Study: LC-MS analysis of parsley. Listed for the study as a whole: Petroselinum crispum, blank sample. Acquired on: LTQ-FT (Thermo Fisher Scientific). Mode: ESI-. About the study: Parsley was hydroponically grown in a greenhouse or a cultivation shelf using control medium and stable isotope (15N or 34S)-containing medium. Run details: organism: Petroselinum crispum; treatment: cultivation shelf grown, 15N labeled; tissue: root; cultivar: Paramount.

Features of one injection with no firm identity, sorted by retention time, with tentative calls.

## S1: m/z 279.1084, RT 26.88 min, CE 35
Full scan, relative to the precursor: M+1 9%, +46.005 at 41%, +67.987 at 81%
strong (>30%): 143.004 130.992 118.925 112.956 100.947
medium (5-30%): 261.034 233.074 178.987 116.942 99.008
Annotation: Ion formula probably C11H19O8-. Some main peaks are unassigned, so the spectrum may be mixed.

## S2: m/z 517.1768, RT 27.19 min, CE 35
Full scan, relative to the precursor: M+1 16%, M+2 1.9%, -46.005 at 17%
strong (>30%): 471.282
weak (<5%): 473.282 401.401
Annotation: Ion formula probably C19H33O16-. Another ion of the same compound would help confirm this. Some main peaks are unassigned, so the spectrum may be mixed.

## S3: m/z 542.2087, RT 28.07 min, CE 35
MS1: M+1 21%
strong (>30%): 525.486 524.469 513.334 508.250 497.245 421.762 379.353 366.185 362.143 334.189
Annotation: Ion formula probably C21H36NO15-. Some main peaks are unassigned, so the spectrum may be mixed.
